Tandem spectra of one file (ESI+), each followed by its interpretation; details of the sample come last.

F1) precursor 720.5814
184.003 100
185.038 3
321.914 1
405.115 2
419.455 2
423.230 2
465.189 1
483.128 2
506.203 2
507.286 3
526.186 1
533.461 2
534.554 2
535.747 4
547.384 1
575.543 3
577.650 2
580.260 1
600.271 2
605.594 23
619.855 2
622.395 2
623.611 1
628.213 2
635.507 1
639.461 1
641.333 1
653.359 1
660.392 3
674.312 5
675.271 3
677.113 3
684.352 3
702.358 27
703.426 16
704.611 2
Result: Tentative composition C40H83NO7P+. A better scan would help confirm this. Observed at 28.9 min.

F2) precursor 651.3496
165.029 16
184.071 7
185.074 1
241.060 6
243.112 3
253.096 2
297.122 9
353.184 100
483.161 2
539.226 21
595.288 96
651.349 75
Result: Losses from the precursor: C4H8 to 595.288. Tentative formulas, best first: C29H56NaO14+ (score 0.46, explains 95%); C37H52N2O6P+ (score 0.13, explains 98%). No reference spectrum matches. Observed at 29.6 min.

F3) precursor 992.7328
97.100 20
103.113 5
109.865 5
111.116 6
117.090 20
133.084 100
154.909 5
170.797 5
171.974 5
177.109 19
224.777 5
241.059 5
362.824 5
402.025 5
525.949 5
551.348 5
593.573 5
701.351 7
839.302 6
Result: Low-mass fragments fit 133.084 C6H13O3+, 117.090 C6H13O2+, 111.116 C8H15+, 97.100 C7H13+. Formula: undetermined. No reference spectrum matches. Observed at 29.9 min.

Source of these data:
Source: Homo sapiens
MS platform: LTQ Orbitrap Velos
Treatment: pandemic H1N1 influenza virus (Cal04)
Method: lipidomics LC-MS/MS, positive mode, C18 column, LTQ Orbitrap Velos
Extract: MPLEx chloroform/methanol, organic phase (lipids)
Material: cultured lung cells, lipid extract
Time: 24 h
Strain: Calu-3
Project: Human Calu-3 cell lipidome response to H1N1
Tags: omics, lipidomics, H7N9
